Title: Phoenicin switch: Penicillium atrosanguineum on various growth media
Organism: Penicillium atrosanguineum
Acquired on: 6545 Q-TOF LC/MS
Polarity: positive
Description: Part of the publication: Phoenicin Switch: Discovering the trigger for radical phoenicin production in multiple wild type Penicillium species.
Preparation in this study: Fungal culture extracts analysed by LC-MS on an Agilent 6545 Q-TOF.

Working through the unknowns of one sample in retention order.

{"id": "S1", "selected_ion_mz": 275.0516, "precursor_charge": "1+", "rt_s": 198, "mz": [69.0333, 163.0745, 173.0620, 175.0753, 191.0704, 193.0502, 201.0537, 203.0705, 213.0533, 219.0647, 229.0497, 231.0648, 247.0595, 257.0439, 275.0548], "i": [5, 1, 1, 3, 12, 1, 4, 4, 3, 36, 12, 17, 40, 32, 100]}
Best ion formula, uncertain: C14H11O6+.
Peak assignments: 69.0333 C4H5O+; 175.0753 C11H11O2+ (C3O4 lost); 191.0704 C11H11O3+ (C3O3 lost); 201.0537 C12H9O3+ (C2H2O3 lost); 203.0705 C12H11O3+ (C2O3 lost); 213.0533 C13H9O3+ (CH2O3 lost); 219.0647 C12H11O4+ (C2O2 lost); 229.0497 C13H9O4+ (CH2O2 lost); 231.0648 C13H11O4+ (CO2 lost); 247.0595 C13H11O5+ (CO lost); 257.0439 C14H9O5+ (H2O lost); 275.0548 C14H11O6+ (precursor)

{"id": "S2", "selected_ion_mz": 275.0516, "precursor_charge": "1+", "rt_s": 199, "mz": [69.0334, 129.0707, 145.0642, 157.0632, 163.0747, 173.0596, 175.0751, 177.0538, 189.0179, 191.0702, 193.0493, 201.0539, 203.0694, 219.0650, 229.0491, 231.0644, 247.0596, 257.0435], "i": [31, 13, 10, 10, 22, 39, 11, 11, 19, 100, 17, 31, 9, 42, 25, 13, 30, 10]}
Ion C14H11O6+, likely [M+H]+ of C14H10O6; structure open.
Peak assignments: 69.0334 C4H5O+; 129.0707 C10H9+ (C4H2O6 lost); 145.0642 C10H9O+ (C4H2O5 lost); 173.0596 C11H9O2+ (C3H2O4 lost); 175.0751 C11H11O2+ (C3O4 lost); 177.0538 C10H9O3+ (C4H2O3 lost); 191.0702 C11H11O3+ (C3O3 lost); 193.0493 C10H9O4+ (C4H2O2 lost); 201.0539 C12H9O3+ (C2H2O3 lost); 203.0694 C12H11O3+ (C2O3 lost); 219.0650 C12H11O4+ (C2O2 lost); 229.0491 C13H9O4+ (CH2O2 lost); 231.0644 C13H11O4+ (CO2 lost); 247.0596 C13H11O5+ (CO lost); 257.0435 C14H9O5+ (H2O lost)

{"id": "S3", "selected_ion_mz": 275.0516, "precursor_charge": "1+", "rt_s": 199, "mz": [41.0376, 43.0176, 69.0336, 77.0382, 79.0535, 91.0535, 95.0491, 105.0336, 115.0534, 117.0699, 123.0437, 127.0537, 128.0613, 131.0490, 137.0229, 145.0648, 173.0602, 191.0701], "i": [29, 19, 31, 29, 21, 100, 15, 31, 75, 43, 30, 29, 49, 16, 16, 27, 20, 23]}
Formula candidates: C12H12NaO6+, score 0.26; C12H10F3O4+, score 0.12. Small ions: 117.0699 C9H9+, 115.0534 C9H7+, 91.0535 C7H7+, 79.0535 C6H7+, 77.0382 C6H5+, 43.0176 C2H3O+, 41.0376 C3H5+.

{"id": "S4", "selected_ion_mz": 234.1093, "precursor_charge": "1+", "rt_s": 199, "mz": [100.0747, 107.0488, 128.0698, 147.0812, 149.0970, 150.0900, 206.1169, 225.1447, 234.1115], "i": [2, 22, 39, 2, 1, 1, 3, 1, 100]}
Ion C13H16NO3+, likely [M+H]+ of C13H15NO3; structure open.
Peak assignments: 107.0488 C7H7O+ (C6H9NO2 lost); 128.0698 C6H10NO2+ (C7H6O lost); 147.0812 C10H11O+ (C3H5NO2 lost); 206.1169 C12H16NO2+ (CO lost); 234.1115 C13H16NO3+ (precursor)

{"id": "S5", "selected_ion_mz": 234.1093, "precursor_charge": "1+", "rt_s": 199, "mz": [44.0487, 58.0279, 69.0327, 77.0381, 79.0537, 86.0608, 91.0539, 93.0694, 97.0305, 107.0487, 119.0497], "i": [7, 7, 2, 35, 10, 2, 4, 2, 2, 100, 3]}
Small ions: 79.0537 C6H7+, 77.0381 C6H5+, 58.0279 C2H4NO+, 44.0487 C2H6N+.

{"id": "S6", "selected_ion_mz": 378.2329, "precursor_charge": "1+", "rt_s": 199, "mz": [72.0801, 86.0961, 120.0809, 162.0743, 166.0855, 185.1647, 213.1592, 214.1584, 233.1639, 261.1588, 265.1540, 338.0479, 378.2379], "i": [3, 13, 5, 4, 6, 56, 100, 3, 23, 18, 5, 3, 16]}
Small ions: 120.0809 C8H10N+, 86.0961 C5H12N+.

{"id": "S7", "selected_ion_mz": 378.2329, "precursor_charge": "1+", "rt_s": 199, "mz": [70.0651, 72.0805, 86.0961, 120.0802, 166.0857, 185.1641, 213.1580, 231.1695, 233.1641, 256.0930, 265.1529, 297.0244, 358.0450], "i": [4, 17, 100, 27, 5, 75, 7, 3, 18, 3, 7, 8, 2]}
Small ions: 120.0802 C8H10N+, 86.0961 C5H12N+, 72.0805 C4H10N+.

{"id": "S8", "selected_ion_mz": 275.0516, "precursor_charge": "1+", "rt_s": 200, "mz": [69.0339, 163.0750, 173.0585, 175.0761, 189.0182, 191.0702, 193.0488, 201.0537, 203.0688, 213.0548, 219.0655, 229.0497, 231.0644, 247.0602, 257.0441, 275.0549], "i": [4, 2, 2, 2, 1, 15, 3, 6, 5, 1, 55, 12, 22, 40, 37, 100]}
Best ion formula, uncertain: C14H11O6+.
Peak assignments: 69.0339 C4H5O+; 191.0702 C11H11O3+ (C3O3 lost); 193.0488 C10H9O4+ (C4H2O2 lost); 201.0537 C12H9O3+ (C2H2O3 lost); 203.0688 C12H11O3+ (C2O3 lost); 219.0655 C12H11O4+ (C2O2 lost); 229.0497 C13H9O4+ (CH2O2 lost); 231.0644 C13H11O4+ (CO2 lost); 247.0602 C13H11O5+ (CO lost); 257.0441 C14H9O5+ (H2O lost); 275.0549 C14H11O6+ (precursor)

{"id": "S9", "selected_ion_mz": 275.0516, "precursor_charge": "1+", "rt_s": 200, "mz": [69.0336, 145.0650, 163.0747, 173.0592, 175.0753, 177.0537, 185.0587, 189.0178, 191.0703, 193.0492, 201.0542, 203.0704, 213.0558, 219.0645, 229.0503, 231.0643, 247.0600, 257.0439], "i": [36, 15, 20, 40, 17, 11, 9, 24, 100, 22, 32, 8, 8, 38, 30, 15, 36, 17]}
Ion C14H11O6+, likely [M+H]+ of C14H10O6; structure open.
Peak assignments: 69.0336 C4H5O+; 145.0650 C10H9O+ (C4H2O5 lost); 173.0592 C11H9O2+ (C3H2O4 lost); 175.0753 C11H11O2+ (C3O4 lost); 177.0537 C10H9O3+ (C4H2O3 lost); 185.0587 C12H9O2+ (C2H2O4 lost); 191.0703 C11H11O3+ (C3O3 lost); 193.0492 C10H9O4+ (C4H2O2 lost); 201.0542 C12H9O3+ (C2H2O3 lost); 203.0704 C12H11O3+ (C2O3 lost); 219.0645 C12H11O4+ (C2O2 lost); 229.0503 C13H9O4+ (CH2O2 lost); 231.0643 C13H11O4+ (CO2 lost); 247.0600 C13H11O5+ (CO lost); 257.0439 C14H9O5+ (H2O lost)

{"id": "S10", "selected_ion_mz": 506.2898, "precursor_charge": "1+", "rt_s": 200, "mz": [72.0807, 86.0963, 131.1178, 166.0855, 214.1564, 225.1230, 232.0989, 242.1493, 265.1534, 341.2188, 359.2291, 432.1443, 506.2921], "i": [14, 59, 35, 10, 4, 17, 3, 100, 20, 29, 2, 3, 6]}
Small ions: 86.0963 C5H12N+, 72.0807 C4H10N+.

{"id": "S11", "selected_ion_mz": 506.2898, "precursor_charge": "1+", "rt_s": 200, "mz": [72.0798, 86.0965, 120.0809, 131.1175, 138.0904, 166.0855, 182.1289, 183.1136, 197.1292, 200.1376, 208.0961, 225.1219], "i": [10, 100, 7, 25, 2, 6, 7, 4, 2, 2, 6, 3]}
Small ions: 120.0809 C8H10N+, 86.0965 C5H12N+, 72.0798 C4H10N+.

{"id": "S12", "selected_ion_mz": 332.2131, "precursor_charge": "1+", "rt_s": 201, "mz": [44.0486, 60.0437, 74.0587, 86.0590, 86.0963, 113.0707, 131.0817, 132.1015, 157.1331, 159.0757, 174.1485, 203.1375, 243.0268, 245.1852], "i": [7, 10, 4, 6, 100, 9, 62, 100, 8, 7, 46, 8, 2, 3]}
Small ions: 113.0707 C5H9N2O+, 86.0963 C5H12N+, 86.0590 C4H8NO+, 60.0437 C2H6NO+, 44.0486 C2H6N+.

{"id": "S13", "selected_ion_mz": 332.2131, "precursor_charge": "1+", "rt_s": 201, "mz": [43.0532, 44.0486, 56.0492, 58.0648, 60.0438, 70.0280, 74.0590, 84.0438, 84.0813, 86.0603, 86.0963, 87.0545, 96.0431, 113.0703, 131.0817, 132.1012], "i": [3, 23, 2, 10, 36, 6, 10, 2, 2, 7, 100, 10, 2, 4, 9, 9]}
Small ions: 87.0545 C3H7N2O+, 86.0963 C5H12N+, 86.0603 C4H8NO+, 74.0590 C3H8NO+, 70.0280 C3H4NO+, 60.0438 C2H6NO+, 58.0648 C3H8N+, 44.0486 C2H6N+.

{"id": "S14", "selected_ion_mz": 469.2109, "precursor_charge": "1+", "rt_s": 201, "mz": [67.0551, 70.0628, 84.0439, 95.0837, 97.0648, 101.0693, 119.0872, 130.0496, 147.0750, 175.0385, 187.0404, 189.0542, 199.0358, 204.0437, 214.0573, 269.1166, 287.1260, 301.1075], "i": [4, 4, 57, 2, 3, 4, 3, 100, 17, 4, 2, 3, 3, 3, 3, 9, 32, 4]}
Small ions: 130.0496 C5H8NO3+, 84.0439 C4H6NO+.

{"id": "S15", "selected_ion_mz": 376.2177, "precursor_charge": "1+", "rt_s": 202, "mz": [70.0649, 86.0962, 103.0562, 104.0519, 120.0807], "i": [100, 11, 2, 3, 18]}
Small ions: 120.0807 C8H10N+, 86.0962 C5H12N+, 70.0649 C4H8N+.
